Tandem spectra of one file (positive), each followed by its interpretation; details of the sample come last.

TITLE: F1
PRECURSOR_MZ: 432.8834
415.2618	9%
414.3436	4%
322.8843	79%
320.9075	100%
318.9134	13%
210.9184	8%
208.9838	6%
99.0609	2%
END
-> Reads as inorganic or metal-containing ion. This scan alone may not settle the call. Retention time: 4836 s.

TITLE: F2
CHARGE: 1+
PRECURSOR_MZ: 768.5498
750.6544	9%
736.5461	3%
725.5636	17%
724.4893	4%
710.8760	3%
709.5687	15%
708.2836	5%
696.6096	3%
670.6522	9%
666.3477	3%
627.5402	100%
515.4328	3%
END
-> Composition C43H79NO8P+; not identified further. Retention time: 4837 s.

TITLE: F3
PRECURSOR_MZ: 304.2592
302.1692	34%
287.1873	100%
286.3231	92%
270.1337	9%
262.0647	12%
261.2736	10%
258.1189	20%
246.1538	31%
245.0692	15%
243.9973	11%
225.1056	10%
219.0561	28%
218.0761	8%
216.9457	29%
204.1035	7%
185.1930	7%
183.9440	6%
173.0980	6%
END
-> Composition C18H35NNaO+; not identified further. Another ion of the same compound would help confirm this. Some main peaks are unassigned, so the spectrum may be mixed. Retention time: 4838 s.

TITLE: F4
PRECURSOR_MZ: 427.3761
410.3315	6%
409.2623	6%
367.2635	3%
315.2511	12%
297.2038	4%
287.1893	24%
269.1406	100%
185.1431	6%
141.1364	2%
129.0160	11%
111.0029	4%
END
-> Composition C26H51O4+; not identified further. This scan alone may not settle the call. Some main peaks are unassigned, so the spectrum may be mixed. Retention time: 4840 s.

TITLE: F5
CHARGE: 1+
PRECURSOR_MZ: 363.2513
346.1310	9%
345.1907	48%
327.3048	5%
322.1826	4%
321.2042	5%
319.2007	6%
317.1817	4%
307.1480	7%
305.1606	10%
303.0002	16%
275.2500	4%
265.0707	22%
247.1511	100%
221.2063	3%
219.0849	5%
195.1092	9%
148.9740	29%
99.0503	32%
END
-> Best ion formula, uncertain: C22H35O4+. This scan alone may not settle the call. Some main peaks are unassigned, so the spectrum may be mixed. Retention time: 4842 s.

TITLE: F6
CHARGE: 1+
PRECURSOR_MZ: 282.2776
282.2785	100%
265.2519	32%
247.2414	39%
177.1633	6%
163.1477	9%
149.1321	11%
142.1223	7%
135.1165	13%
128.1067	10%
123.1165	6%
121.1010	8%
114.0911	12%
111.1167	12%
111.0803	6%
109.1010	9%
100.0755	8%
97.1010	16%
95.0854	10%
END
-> Mass differences fit NH3 to 265.2519, H2O + NH3 to 247.2414. A weak lead: FA 18:1 amide, C18H35NO, [M+H]+. Retention time: 4843 s.

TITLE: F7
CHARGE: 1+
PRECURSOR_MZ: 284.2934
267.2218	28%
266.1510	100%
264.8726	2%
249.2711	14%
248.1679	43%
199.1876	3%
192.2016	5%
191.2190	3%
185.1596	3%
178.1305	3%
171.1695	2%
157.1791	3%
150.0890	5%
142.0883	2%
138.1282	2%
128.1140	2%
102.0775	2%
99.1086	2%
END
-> Best ion formula, uncertain: C18H38NO+. Some main peaks are unassigned, so the spectrum may be mixed. Retention time: 4846 s.

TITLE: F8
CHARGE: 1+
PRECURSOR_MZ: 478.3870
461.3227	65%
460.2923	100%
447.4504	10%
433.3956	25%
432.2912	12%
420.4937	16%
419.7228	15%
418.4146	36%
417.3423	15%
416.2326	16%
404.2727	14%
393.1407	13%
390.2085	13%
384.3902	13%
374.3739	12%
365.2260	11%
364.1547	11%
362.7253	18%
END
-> Best ion formula, uncertain: C29H52NO4+. Retention time: 4850 s.

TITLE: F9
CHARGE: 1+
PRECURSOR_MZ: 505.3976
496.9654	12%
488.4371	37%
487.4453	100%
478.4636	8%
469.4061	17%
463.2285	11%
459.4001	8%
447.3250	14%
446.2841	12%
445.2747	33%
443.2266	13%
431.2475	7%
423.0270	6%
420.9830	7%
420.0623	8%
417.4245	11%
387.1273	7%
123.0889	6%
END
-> Best ion formula, uncertain: C30H53N2O4+. This scan alone may not settle the call. Some main peaks are unassigned, so the spectrum may be mixed. Retention time: 4851 s.

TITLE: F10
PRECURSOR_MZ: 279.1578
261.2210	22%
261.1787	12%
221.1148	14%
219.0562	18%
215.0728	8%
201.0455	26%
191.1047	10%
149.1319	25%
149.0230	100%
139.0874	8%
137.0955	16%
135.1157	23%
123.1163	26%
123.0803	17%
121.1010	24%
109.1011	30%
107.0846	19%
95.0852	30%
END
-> C16H23O4+; most likely C16H22O4 as [M+H]+. No structure assigned. Likely class: Benzene and substituted derivatives. Retention time: 4854 s.
Chance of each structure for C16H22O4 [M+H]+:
- 0.30 Dibutyl phthalate, CCCCOC(=O)c1ccccc1C(=O)OCCCC
- 0.07 Diisobutyl phthalate, CC(C)COC(=O)c1ccccc1C(=O)OCC(C)C
- 0.63 none of these

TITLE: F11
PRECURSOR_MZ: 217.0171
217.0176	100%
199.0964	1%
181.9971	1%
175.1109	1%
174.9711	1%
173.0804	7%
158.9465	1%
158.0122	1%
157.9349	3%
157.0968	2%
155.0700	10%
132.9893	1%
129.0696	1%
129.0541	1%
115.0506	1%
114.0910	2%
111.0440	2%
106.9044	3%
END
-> Mass differences fit C3H6 to 174.9711. By mass alone: 111.0440 C6H7O2+. No formula scored well. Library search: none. Retention time: 4855 s.

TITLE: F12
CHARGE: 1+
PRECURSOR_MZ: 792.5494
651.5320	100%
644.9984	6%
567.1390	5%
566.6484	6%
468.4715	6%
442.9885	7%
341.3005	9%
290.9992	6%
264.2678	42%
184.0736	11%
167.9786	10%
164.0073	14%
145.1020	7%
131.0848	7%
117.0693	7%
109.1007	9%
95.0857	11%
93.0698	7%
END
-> Mass differences fit C2H8NO4P to 651.5320. Peaks explained: 264.2678 C18H34N+, 95.0857 C7H11+. Composition C45H79NO8P+; not identified further. Retention time: 4857 s.

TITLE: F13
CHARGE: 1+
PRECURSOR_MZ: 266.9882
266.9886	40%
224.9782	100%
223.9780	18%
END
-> Reads as inorganic or metal-containing ion. Retention time: 4859 s.

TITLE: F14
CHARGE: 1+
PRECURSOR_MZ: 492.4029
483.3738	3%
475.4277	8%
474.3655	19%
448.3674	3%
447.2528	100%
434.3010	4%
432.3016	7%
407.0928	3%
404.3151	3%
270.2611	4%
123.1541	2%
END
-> Best ion formula, uncertain: C30H54NO4+. This scan alone may not settle the call. Some main peaks are unassigned, so the spectrum may be mixed. Retention time: 4861 s.

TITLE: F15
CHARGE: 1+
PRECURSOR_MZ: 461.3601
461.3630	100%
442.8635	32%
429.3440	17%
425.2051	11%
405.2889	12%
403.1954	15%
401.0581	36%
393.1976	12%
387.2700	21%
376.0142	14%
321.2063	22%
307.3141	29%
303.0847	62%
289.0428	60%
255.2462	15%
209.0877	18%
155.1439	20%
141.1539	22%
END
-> Best ion formula, uncertain: C29H49O4+. This scan alone may not settle the call. Some main peaks are unassigned, so the spectrum may be mixed. Retention time: 4863 s.

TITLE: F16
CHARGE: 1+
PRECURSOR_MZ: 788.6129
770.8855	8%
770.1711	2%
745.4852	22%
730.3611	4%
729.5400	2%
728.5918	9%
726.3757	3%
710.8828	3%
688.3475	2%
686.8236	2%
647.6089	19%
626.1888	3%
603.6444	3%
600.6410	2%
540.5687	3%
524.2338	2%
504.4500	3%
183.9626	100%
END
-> Assigned ions: 728.5918 C42H83NO6P+, 647.6089 C39H84O4P+. Best ion formula, uncertain: C44H87NO8P+. Retention time: 4864 s.

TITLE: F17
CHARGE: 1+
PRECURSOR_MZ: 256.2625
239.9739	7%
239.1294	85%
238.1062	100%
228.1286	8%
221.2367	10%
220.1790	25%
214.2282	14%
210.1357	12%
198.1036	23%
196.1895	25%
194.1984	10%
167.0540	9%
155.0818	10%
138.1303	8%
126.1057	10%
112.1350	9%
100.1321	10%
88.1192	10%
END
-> Best ion formula, uncertain: C16H34NO+. This scan alone may not settle the call. Some main peaks are unassigned, so the spectrum may be mixed. Retention time: 4869 s.

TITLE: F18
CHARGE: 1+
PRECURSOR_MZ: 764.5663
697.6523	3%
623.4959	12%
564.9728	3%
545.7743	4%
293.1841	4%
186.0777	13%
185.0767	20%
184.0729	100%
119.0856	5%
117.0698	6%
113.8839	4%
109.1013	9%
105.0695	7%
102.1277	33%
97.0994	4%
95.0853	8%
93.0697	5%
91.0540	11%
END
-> By mass alone: 109.1013 C8H13+, 102.1277 C6H16N+, 91.0540 C7H7+. No formula scored well. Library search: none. Retention time: 4871 s.

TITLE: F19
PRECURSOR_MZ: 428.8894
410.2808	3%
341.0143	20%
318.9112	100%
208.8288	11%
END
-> Composition C9H16Cl6O4P+; not identified further. This scan alone may not settle the call. Retention time: 4873 s.

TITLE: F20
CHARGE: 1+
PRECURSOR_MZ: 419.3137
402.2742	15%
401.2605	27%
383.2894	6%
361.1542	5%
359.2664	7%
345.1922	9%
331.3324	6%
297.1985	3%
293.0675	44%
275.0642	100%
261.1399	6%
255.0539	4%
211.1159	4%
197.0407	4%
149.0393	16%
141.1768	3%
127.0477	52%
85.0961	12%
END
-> Best ion formula, uncertain: C26H43O4+. This scan alone may not settle the call. Some main peaks are unassigned, so the spectrum may be mixed. Retention time: 4877 s.

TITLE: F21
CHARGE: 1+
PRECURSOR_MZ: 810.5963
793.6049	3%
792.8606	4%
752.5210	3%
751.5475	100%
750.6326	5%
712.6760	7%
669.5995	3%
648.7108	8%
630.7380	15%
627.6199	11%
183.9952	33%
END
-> Best ion formula, uncertain: C46H85NO8P+. Likely class: Glycerophospholipids. Retention time: 4882 s.

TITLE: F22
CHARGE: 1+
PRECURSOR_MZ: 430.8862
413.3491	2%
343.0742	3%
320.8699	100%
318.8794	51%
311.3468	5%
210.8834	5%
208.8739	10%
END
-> Reads as inorganic or metal-containing ion. Retention time: 4887 s.

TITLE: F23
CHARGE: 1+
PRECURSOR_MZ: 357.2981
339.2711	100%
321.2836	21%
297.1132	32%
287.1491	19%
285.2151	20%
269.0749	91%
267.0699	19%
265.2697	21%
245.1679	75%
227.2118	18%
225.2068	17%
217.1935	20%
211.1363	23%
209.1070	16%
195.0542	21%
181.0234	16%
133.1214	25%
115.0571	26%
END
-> Best ion formula, uncertain: C21H41O4+. Some main peaks are unassigned, so the spectrum may be mixed. Retention time: 4889 s.

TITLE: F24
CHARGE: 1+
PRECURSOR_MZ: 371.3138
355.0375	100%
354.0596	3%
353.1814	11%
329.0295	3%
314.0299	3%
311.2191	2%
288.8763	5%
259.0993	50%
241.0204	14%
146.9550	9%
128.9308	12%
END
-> Composition C22H43O4+; not identified further. This scan alone may not settle the call. Some main peaks are unassigned, so the spectrum may be mixed. Retention time: 4891 s.

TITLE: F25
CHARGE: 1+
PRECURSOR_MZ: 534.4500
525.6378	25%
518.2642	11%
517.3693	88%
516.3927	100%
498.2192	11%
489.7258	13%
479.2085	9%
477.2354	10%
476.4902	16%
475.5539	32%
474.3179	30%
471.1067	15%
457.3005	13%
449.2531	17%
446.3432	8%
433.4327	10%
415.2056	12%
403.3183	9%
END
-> Best ion formula, uncertain: C33H60NO4+. This scan alone may not settle the call. Some main peaks are unassigned, so the spectrum may be mixed. Retention time: 4894 s.

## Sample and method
Source: Mus musculus
Instrument: LTQ Orbitrap Velos
Study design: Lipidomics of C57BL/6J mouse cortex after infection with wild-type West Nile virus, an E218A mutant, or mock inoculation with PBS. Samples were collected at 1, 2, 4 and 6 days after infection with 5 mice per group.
Strain: C57BL/6J
Extract: MPLEx chloroform/methanol, lipid phase
Method: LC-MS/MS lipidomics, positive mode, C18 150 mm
Time: 1 days
Treatment: mock (PBS)
Material: brain cortex
Project: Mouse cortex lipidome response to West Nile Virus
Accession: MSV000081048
